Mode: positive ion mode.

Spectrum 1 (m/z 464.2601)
+++ [over 20%]: m/z 126.0914 [C7H12NO+] 194.1176 [C11H16NO2+] 380.2182 [C19H30N3O5+] 392.2180 [C20H30N3O5+] 410.2287 [C20H32N3O6+]
++ [5 to 20%]: m/z 178.1226 [C11H16NO+] 189.1235 [C8H17N2O3+] 267.1340 297.1446 302.2077 [C14H28N3O4+] 374.2072 [C20H28N3O4+] 381.2209 411.2315 428.2392 [C20H34N3O7+]
Identity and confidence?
C20H38N3O9+; most likely C20H37N3O9 as [M+H]+. No structure assigned. A better scan would help confirm this. Observed at 0.6 min.

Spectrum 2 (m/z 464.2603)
+++ [over 20%]: m/z 380.2180 [C19H30N3O5+] 410.2286 [C20H32N3O6+]
++ [5 to 20%]: m/z 126.0913 [C7H12NO+] 210.1122 [C11H16NO3+] 241.1546 [C12H21N2O3+] 302.2072 [C14H28N3O4+] 334.2126 [C18H28N3O3+] 381.2213 392.2180 [C20H30N3O5+] 411.2316
+ [up to 5%]: m/z 279.1335 364.2227 [C19H30N3O4+]
Which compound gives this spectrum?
C20H38N3O9+; most likely C20H37N3O9 as [M+H]+. No structure assigned. Observed at 0.8 min.

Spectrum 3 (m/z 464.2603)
+++ [over 20%]: m/z 380.2181 [C19H30N3O5+] 410.2286 [C20H32N3O6+]
++ [5 to 20%]: m/z 126.0914 [C7H12NO+] 210.1124 [C11H16NO3+] 241.1547 [C12H21N2O3+] 302.2072 [C14H28N3O4+] 334.2125 [C18H28N3O3+] 381.2210 392.2178 [C20H30N3O5+] 411.2319
+ [up to 5%]: m/z 312.1920 [C15H26N3O4+] 364.2231 [C19H30N3O4+] 374.2075 [C20H28N3O4+]
What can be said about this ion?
C20H38N3O9+; most likely C20H37N3O9 as [M+H]+. No structure assigned. Observed at 0.9 min.

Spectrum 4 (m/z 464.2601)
+++ [over 20%]: m/z 126.0913 [C7H12NO+] 380.2179 [C19H30N3O5+] 410.2284 [C20H32N3O6+]
++ [5 to 20%]: m/z 188.0705 [C11H10NO2+] 210.1123 [C11H16NO3+] 240.1229 [C12H18NO4+] 241.1546 [C12H21N2O3+] 302.2071 [C14H28N3O4+] 312.1913 [C15H26N3O4+] 334.2124 [C18H28N3O3+] 381.2213 392.2177 [C20H30N3O5+] 411.2316
+ [up to 5%]: m/z 205.0972 [C11H13N2O2+]
Identity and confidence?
C20H38N3O9+; most likely C20H37N3O9 as [M+H]+. No structure assigned. Observed at 1.1 min.

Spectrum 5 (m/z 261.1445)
+++ [over 20%]: m/z 132.1019 [C6H14NO2+] 198.1124 [C10H16NO3+] 244.1179 [C11H18NO5+] 261.1444 [C11H21N2O5+ (precursor)]
++ [5 to 20%]: m/z 130.0499 [C5H8NO3+]
Which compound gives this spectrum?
Tentatively gamma-Glutamylleucine, CC(C)CC(NC(=O)CCC(N)C(=O)O)C(=O)O or a related isomer (C11H20N2O5, [M+H]+). Observed at 1.1 min.
Ranked candidates for C11H20N2O5 [M+H]+: gamma-Glutamylleucine, CC(C)CC(NC(=O)CCC(N)C(=O)O)C(=O)O, p=0.67 | gamma-Glu-Ile, CCC(C)C(NC(=O)CCC(N)C(=O)O)C(=O)O, p=0.09 | something else, p=0.24

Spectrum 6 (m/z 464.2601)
+++ [over 20%]: m/z 126.0913 [C7H12NO+] 380.2180 [C19H30N3O5+] 410.2285 [C20H32N3O6+]
++ [5 to 20%]: m/z 188.0705 [C11H10NO2+] 210.1125 [C11H16NO3+] 240.1231 [C12H18NO4+] 241.1547 [C12H21N2O3+] 302.2069 [C14H28N3O4+] 333.1811 [C18H25N2O4+] 334.2126 [C18H28N3O3+] 374.2078 [C20H28N3O4+] 381.2214 392.2181 [C20H30N3O5+] 411.2318
What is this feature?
C20H38N3O9+; most likely C20H37N3O9 as [M+H]+. No structure assigned. Observed at 1.1 min.

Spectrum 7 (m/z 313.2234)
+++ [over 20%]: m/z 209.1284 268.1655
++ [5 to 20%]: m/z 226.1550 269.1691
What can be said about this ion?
Mass differences fit C2H7N to 268.1655. Candidate ion formulas, none certain: C15H29N4O3+ (score 0.67, explains 84%). Top candidate: [M+H]+ of C15H28N4O3. If C15H29N4O3+: peaks explained: 268.1655 C13H22N3O3+, 226.1550 C11H20N3O2+, 209.1284 C11H17N2O2+. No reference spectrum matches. Observed at 1.2 min.

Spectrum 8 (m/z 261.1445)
+++ [over 20%]: m/z 132.1019 [C6H14NO2+] 198.1124 [C10H16NO3+] 244.1179 [C11H18NO5+] 261.1444 [C11H21N2O5+ (precursor)]
++ [5 to 20%]: m/z 130.0499 [C5H8NO3+] 245.0920
What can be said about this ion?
Tentatively gamma-Glutamylleucine, CC(C)CC(NC(=O)CCC(N)C(=O)O)C(=O)O or a related isomer (C11H20N2O5, [M+H]+). Likely class: Carboxylic acids and derivatives. Observed at 1.2 min.
Ranked candidates for C11H20N2O5 [M+H]+: gamma-Glutamylleucine, CC(C)CC(NC(=O)CCC(N)C(=O)O)C(=O)O, p=0.66 | gamma-Glu-Ile, CCC(C)C(NC(=O)CCC(N)C(=O)O)C(=O)O, p=0.09 | something else, p=0.25

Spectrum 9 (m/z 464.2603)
+++ [over 20%]: m/z 126.0914 [C7H12NO+] 380.2181 [C19H30N3O5+] 410.2287 [C20H32N3O6+]
++ [5 to 20%]: m/z 210.1126 [C11H16NO3+] 240.1233 [C12H18NO4+] 241.1547 [C12H21N2O3+] 302.2078 [C14H28N3O4+] 334.2121 [C18H28N3O3+] 381.2217 392.2182 [C20H30N3O5+]
+ [up to 5%]: m/z 263.1396 362.2072 [C19H28N3O4+] 374.2078 [C20H28N3O4+] 411.2309
What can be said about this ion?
C20H38N3O9+; most likely C20H37N3O9 as [M+H]+. No structure assigned. Observed at 1.2 min.

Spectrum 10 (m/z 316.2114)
+++ [over 20%]: m/z 102.0914 [C5H12NO+] 123.1168 [C9H15+] 316.2118 [C16H30NO5+ (precursor)]
++ [5 to 20%]: m/z 116.0706 [C5H10NO2+] 199.1803
+ [up to 5%]: m/z 130.0862 [C6H12NO2+] 173.1284
Which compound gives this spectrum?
C16H30NO5+; most likely C16H29NO5 as [M+H]+. No structure assigned. Observed at 1.8 min.
Ranked candidates for C16H29NO5 [M+H]+: COC(=O)CCC(=O)OCCN1C(C)(C)CC(O)CC1(C)C, p=0.11 | CC1(C)CC(OC(=O)CCCC(=O)O)CC(C)(C)N1CCO (in silico), p=0.03 | COC(=O)CCC(=O)OC1CC(C)(C)N(CCO)C(C)(C)C1 (in silico), p=0.03 | something else, p=0.83

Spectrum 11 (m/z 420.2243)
+++ [over 20%]: m/z 175.1190 [C6H15N4O2+] 420.2242 [C20H30N5O5+ (precursor)]
++ [5 to 20%]: m/z 112.0869 [C5H10N3+] 157.1085 [C6H13N4O+] 158.0926 [C6H12N3O2+] 264.1230 [C14H18NO4+] 343.1654 [C19H23N2O4+] 361.1757 [C19H25N2O5+] 402.2142 [C20H28N5O4+] 403.1971 [C20H27N4O5+]
+ [up to 5%]: m/z 140.0818 [C6H10N3O+] 218.1174 [C13H16NO2+] 386.1712 404.2007
Best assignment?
C20H30N5O5+; most likely C20H29N5O5 as [M+H]+. No structure assigned. Observed at 2.1 min.

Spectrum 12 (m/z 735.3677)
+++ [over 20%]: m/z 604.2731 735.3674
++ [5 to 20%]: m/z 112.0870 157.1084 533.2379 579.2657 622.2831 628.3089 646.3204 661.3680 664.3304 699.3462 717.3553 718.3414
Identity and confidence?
Mass differences fit NH3 to 718.3414, H2O to 717.3553, 2 H2O to 699.3462, C2H2O3 to 661.3680. No confident formula. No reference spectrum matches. Observed at 2.4 min.

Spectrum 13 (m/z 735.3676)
+++ [over 20%]: m/z 604.2730 735.3672 [C33H51N8O11+ (precursor)]
++ [5 to 20%]: m/z 157.1084 [C6H13N4O+] 515.2236 579.2660 [C27H39N4O10+] 605.2760 622.2832 [C27H40N7O10+] 628.3084 [C30H42N7O8+] 646.3203 [C30H44N7O9+] 661.3686 [C31H49N8O8+] 664.3298 [C30H46N7O10+] 699.3480 [C33H47N8O9+] 717.3584 [C33H49N8O10+] 718.3423 [C33H48N7O11+]
Which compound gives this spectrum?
Ion formula probably C33H51N8O11+. Another ion of the same compound would help confirm this. Observed at 2.6 min.

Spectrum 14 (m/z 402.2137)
+++ [over 20%]: m/z 343.1653 [C19H23N2O4+] 402.2138 [C20H28N5O4+ (precursor)]
++ [5 to 20%]: m/z 112.0870 [C5H10N3+] 124.0871 [C6H10N3+] 141.1135 [C6H13N4+] 157.1085 [C6H13N4O+] 299.1754 [C18H23N2O2+] 325.1547 [C19H21N2O3+] 341.1978 [C19H25N4O2+] 342.1812 [C19H24N3O3+] 344.1690 367.1763 [C20H23N4O3+] 385.1871 [C20H25N4O4+]
+ [up to 5%]: m/z 288.1342 [C15H18N3O3+]
What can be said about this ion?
C20H28N5O4+; most likely C20H27N5O4 as [M+H]+. No structure assigned. Observed at 2.8 min.

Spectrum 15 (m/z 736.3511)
+++ [over 20%]: m/z 200.1070 [C13H14NO+] 211.0753 [C14H11O2+] 340.1656 [C19H22N3O3+] 359.1964 490.2184 [C24H32N3O8+] 499.2553 579.2662 [C27H39N4O10+] 719.3248 [C33H47N6O12+]
++ [5 to 20%]: m/z 141.1022 [C7H13N2O+] 228.1019 [C14H14NO2+] 331.2016 [C19H27N2O3+] 342.1691 358.2126 [C20H28N3O3+] 580.2693
Best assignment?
Ion formula probably C33H50N7O12+. Another ion of the same compound would help confirm this. Observed at 2.9 min.

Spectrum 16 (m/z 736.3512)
+++ [over 20%]: m/z 579.2662 [C27H39N4O10+]
++ [5 to 20%]: m/z 200.1069 [C13H14NO+] 211.0753 [C14H11O2+] 340.1656 [C19H22N3O3+] 358.2125 [C20H28N3O3+] 359.1963 418.2336 420.1765 [C20H26N3O7+] 472.2083 [C24H30N3O7+] 490.2186 [C24H32N3O8+] 499.2550 508.2288 [C24H34N3O9+] 580.2692 719.3246 [C33H47N6O12+]
What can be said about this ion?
Ion formula probably C33H50N7O12+. Another ion of the same compound would help confirm this. Observed at 2.9 min.

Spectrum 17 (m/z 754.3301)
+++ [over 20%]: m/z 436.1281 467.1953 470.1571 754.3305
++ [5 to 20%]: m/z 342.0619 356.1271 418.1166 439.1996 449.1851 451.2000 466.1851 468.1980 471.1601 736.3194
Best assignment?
No confident formula. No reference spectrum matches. Observed at 3.0 min.

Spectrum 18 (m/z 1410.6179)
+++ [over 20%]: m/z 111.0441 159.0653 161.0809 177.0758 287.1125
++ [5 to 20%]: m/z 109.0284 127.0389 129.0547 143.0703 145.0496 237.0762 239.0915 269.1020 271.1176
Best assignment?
Low-mass fragments fit 143.0703 C7H11O3+, 129.0547 C6H9O3+, 109.0284 C6H5O2+. No confident formula. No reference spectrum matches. Observed at 3.1 min.

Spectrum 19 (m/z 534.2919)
+++ [over 20%]: m/z 218.1176 [C13H16NO2+] 377.2072 [C20H29N2O5+]
++ [5 to 20%]: m/z 113.0710 [C5H9N2O+] 331.2017 [C19H27N2O3+] 340.1657 [C19H22N3O3+] 358.1761 [C19H24N3O4+] 378.2105 386.1711 [C20H24N3O5+] 499.2554 [C26H35N4O6+] 517.2657 [C26H37N4O7+]
What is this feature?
C26H40N5O7+; most likely C26H39N5O7 as [M+H]+. No structure assigned. Likely class: Carboxylic acids and derivatives. Observed at 3.3 min.

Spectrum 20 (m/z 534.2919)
+++ [over 20%]: m/z 218.1176 [C13H16NO2+] 377.2071 [C20H29N2O5+]
++ [5 to 20%]: m/z 340.1655 [C19H22N3O3+] 358.1761 [C19H24N3O4+] 378.2103 386.1711 [C20H24N3O5+] 499.2548 [C26H35N4O6+] 517.2654 [C26H37N4O7+]
+ [up to 5%]: m/z 113.0709 [C5H9N2O+]
Best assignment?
C26H40N5O7+; most likely C26H39N5O7 as [M+H]+. No structure assigned. Observed at 3.4 min.

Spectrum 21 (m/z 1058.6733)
+++ [over 20%]: m/z 996.6742 [C53H94N3O14+] 1014.6826 [C53H96N3O15+] 1015.6873 1040.6625 [C54H94N3O16+] 1058.6729 [C54H96N3O17+ (precursor)]
++ [5 to 20%]: m/z 954.6638 [C51H92N3O13+] 978.6620 [C53H92N3O13+] 997.6737 1022.6481 [C54H92N3O15+] 1023.6545 1041.6660
+ [up to 5%]: m/z 343.3114 [C23H39N2+] 936.6553
Identity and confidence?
[M+H]+ of C54H95N3O17; probably Niphithricin A, Copiamycin, CNC(=N)NCCCC=CCCCC(C)CC(C)C1OC(=O)C=CC(C)C(O)CC(O)C(C)C(O)CCC(C)C(O)CC2(O)OC(CC(OC(=O)CC(=O)O)CC(O)CC(O)C(C)C(O)C=CC1C)CC(O)C2O or a near isomer. Observed at 6.5 min.
Ranked candidates for C54H95N3O17 [M+H]+: Niphithricin A, Copiamycin, CNC(=N)NCCCC=CCCCC(C)CC(C)C1OC(=O)C=CC(C)C(O)CC(O)C(C)C(O)CCC(C)C(O)CC2(O)OC(CC(OC(=O)CC(=O)O)CC(O)CC(O)C(C)C(O)C=CC1C)CC(O)C2O, p=0.36 | something else, p=0.64

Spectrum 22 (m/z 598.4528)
+++ [over 20%]: m/z 109.0285 [C6H5O2+] 115.0754 [C6H11O2+] 127.0390 [C6H7O3+] 145.0495 [C6H9O4+] 157.1224 [C9H17O2+] 239.2370 [C16H31O+] 383.2793 401.2898
++ [5 to 20%]: m/z 101.0962 [C6H13O+] 109.1013 [C8H13+] 117.0910 [C6H13O2+] 123.0419 384.2826 402.2931
What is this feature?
C30H64NO10+; most likely C30H60O10 as [M+NH4]+. No structure assigned. A better scan would help confirm this. Observed at 7.3 min.
Ranked candidates for C30H60O10 [M+NH4]+: C=CCOCC(C)OCC(C)OCC(C)OCC(C)OCC(C)OCC(C)OCC(C)OCC(C)OCC(C)O (in silico), p=0.07 | C=CCOC(C)COC(C)COC(C)COC(C)COC(C)COC(C)COC(C)COC(C)COC(C)CO (in silico), p=0.05 | something else, p=0.88

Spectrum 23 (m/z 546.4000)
+++ [over 20%]: m/z 121.0648 [C8H9O+] 133.0859 165.0910 [C10H13O2+] 177.1122 209.1172 [C12H17O3+] 247.2056 [C17H27O+] 291.2318 [C19H31O2+]
++ [5 to 20%]: m/z 123.0804 [C8H11O+] 147.0806 [C10H11O+] 292.2351 335.2582 403.2328 [C20H35O8+] 528.4770 529.3745 [C29H53O8+]
Annotation?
Tentatively CCCCCCCCCc1ccc(OCCOCCOCCOCCOCCOCCOCCO)cc1 or a related isomer (C29H52O8, [M+NH4]+). Observed at 7.7 min.
Ranked candidates for C29H52O8 [M+NH4]+: CCCCCCCCCc1ccc(OCCOCCOCCOCCOCCOCCOCCO)cc1, p=0.21 | CCCCCCC(C)(C)c1ccc(OCCOCCOCCOCCOCCOCCOCCO)cc1, p=0.17 | something else, p=0.62

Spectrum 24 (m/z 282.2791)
+++ [over 20%]: m/z 111.1168 [C8H15+] 114.0914 [C6H12NO+] 121.1012 [C9H13+] 135.1168 [C10H15+] 149.1326 [C11H17+] 247.2420 [C18H31+] 265.2525 [C18H33O+] 282.2791 [C18H36NO+ (precursor)]
++ [5 to 20%]: m/z 100.0757 [C5H10NO+] 109.1012 [C8H13+] 111.0805 [C7H11O+] 123.1168 [C9H15+] 163.1481 177.1638
What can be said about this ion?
Tentatively the lipid FA 18:1 amide (C18H35NO, [M+H]+). Observed at 8.2 min.

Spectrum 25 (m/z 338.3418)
+++ [over 20%]: m/z 109.1013 [C8H13+] 111.0804 [C7H11O+] 111.1169 [C8H15+] 121.1013 [C9H13+] 123.0416 123.1169 [C9H15+] 135.1167 [C10H15+] 137.0574 149.1326 [C11H17+] 163.1480 [C12H19+] 209.0785 303.3047 [C22H39+] 321.3154 [C22H41O+] 338.3416 [C22H44NO+ (precursor)]
Identity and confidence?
Tentatively the lipid FA 22:1 amide (C22H43NO, [M+H]+). Observed at 8.3 min.

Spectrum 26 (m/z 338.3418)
+++ [over 20%]: m/z 109.1013 [C8H13+] 111.1169 [C8H15+] 114.0913 [C6H12NO+] 121.1012 [C9H13+] 123.1168 [C9H15+] 135.1169 [C10H15+] 149.1325 [C11H17+] 163.1484 [C12H19+] 209.0785 303.3047 [C22H39+] 321.3151 [C22H41O+] 338.3418 [C22H44NO+ (precursor)]
++ [5 to 20%]: m/z 107.0855 [C8H11+] 111.0808 [C7H11O+]
What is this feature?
Tentatively the lipid FA 22:1 amide (C22H43NO, [M+H]+). Observed at 8.3 min.

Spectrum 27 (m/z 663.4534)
+++ [over 20%]: m/z 495.2663 [C30H40O4P+] 551.3284 [C34H48O4P+]
++ [5 to 20%]: m/z 439.2037 [C26H32O4P+] 496.2688 552.3329 607.3921 [C38H56O4P+]
+ [up to 5%]: m/z 163.0753
Which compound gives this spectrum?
Likely Tris(2,4-di-tert-butylphenyl)phosphate, CC(C)(C)c1ccc(OP(=O)(Oc2ccc(C(C)(C)C)cc2C(C)(C)C)Oc2ccc(C(C)(C)C)cc2C(C)(C)C)c(C(C)(C)C)c1 (C42H63O4P, [M+H]+). Observed at 8.5 min.
Ranked candidates for C42H63O4P [M+H]+: Tris(2,4-di-tert-butylphenyl)phosphate, CC(C)(C)c1ccc(OP(=O)(Oc2ccc(C(C)(C)C)cc2C(C)(C)C)Oc2ccc(C(C)(C)C)cc2C(C)(C)C)c(C(C)(C)C)c1, p=0.82 | something else, p=0.18

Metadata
Organism or sample type: Streptomyces sp.
MS platform: Q Exactive
Method: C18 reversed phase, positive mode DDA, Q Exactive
Medium: ISP-2 agar
Material: culture extract
Time: 14 days
Extract: methanol
Dataset: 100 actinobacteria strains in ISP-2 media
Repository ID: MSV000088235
